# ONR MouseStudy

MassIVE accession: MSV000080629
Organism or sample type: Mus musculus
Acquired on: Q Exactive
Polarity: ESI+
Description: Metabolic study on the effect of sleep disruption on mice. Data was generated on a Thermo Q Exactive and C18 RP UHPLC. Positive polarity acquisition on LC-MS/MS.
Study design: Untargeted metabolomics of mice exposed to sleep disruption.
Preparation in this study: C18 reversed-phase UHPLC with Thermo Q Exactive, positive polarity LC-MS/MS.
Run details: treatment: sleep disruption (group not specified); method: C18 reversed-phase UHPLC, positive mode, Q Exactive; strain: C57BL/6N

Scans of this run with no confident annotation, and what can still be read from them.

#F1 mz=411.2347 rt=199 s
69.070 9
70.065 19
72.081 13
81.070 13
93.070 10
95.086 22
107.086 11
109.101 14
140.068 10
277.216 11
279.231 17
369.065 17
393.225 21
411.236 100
Precursor loses H2O to 393.225. Small ions: 109.101 C8H13+, 95.086 C7H11+, 81.070 C6H9+, 72.081 C4H10N+, 70.065 C4H8N+. Often a marker: 70.065 (proline immonium); isomers are possible.

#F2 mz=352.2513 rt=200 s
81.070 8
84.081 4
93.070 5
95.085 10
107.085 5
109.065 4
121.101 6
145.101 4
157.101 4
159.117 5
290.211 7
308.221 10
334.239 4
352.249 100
Best ion formula, uncertain: C20H34NO4+. Confidence 0.80.

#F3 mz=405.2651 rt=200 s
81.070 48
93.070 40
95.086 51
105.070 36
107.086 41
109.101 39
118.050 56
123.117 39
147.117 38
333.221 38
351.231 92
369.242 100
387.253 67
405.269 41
Precursor loses H2O to 387.253. Small ions: 118.050 C4H8NO3+, 107.086 C8H11+, 95.086 C7H11+, 93.070 C7H9+, 81.070 C6H9+.

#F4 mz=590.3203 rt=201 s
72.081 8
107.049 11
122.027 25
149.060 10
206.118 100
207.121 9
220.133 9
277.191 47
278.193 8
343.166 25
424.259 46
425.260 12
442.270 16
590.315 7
Small ions: 72.081 C4H10N+.

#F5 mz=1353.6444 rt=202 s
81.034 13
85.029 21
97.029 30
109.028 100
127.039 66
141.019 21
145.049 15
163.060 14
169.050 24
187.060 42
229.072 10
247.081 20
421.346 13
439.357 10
Small ions: 85.029 C4H5O2+.

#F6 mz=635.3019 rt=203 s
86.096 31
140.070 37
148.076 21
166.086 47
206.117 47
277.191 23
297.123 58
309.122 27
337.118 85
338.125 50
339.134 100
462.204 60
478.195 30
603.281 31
Likely formula C34H42N4O8 ([M+H]+, ion C34H43N4O8+). Class: Tetrapyrroles and derivatives. Confidence 0.89.
Chance of each structure for C34H42N4O8 [M+H]+: CCC1=C(C)C(Cc2[nH]c(C3c4[nH]c(CC5NC(=O)C(C)=C5CCO)c(C)c4C(=O)C3C(=O)OC)c(CCC(=O)O)c2C)NC1=O (in silico), p=0.12 | none of these, p=0.88

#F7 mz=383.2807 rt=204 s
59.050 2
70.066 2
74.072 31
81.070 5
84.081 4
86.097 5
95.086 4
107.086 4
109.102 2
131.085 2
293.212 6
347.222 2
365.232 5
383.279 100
Tentative formulas, best first: C23H35N4O+ (86% of fragment height). Small ions: 107.086 C8H11+, 95.086 C7H11+, 86.097 C5H12N+, 81.070 C6H9+, 74.072 C2H8N3+. Often a marker: 86.097 (leucine or isoleucine immonium); isomers are possible.

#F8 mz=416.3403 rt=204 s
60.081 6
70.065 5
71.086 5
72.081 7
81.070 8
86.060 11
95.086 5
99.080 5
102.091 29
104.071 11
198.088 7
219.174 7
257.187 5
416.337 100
Small ions: 104.071 C4H10NO2+, 86.060 C4H8NO+, 81.070 C6H9+, 72.081 C4H10N+, 60.081 C3H10N+.
